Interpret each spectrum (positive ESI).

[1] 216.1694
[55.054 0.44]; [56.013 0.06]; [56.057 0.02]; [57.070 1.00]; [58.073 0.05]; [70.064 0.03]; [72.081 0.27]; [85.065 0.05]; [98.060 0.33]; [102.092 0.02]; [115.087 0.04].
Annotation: C10H22N3O2+; most likely C10H21N3O2 as [M+H]+. No structure assigned. Elutes at 310 s.
Candidates for C10H21N3O2 [M+H]+, with the chance of each: 49% N-[4-(carbamoylamino)butyl]-3-methylbutanamide, CC(C)CC(=O)NCCCCNC(N)=O | 51% not listed
Assigned peaks: 55.054: C4H7+ | 56.013: C2H2NO+ | 57.070: C4H9+ | 72.081: C4H10N+ | 85.065: C5H9O+ | 98.060: C5H8NO+ | 115.087: C5H11N2O+

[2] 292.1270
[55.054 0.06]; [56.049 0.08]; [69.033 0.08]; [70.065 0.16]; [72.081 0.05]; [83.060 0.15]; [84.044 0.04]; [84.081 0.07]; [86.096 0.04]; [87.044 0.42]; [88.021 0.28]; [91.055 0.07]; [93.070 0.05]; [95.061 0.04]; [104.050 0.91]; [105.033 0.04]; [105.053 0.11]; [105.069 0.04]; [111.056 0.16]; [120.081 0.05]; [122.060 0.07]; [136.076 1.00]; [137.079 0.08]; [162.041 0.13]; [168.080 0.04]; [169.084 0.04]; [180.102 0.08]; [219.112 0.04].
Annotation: Best ion formula, uncertain: C14H18N3O4+. Elutes at 318 s.
Assigned peaks: 55.054: C4H7+ | 56.049: C3H6N+ | 69.033: C4H5O+ | 70.065: C4H8N+ | 72.081: C4H10N+ | 83.060: C4H7N2+ | 84.044: C4H6NO+ | 84.081: C5H10N+ | 87.044: C4H7O2+ | 91.055: C7H7+ | 93.070: C7H9+ | 95.061: C5H7N2+ | 104.050: C7H6N+ | 111.056: C5H7N2O+ | 120.081: C8H10N+ | 122.060: C7H8NO+ | 136.076: C8H10NO+ | 180.102: C10H14NO2+ | 219.112: C12H15N2O2+ (loss of C2H3NO2)

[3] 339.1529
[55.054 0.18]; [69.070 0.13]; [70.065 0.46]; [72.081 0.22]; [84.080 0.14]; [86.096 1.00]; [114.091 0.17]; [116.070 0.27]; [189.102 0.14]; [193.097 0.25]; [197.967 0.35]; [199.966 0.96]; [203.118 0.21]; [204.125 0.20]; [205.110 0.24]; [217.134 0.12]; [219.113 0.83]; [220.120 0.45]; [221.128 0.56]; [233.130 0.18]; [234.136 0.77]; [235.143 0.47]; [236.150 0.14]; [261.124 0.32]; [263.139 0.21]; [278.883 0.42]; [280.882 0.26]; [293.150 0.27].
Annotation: Precursor loses CH2O2 to 293.150, C6H10O4 to 193.097. Low-mass fragments fit 116.070 C5H10NO2+, 86.096 C5H12N+, 84.080 C5H10N+, 72.081 C4H10N+, 70.065 C4H8N+, 69.070 C5H9+, 55.054 C4H7+. Often a marker: 86.096 (leucine or isoleucine immonium), 70.065 (proline immonium); isomers are possible. No formula scored well. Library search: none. Elutes at 322 s.

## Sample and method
Organism: Scopalina hapalia
This injection: method: UHPLC-HRMS/MS positive mode; material: marine sponge; extract: dichloromethane-methanol (1:1) crude extract
Project: Scopalina crude extracts
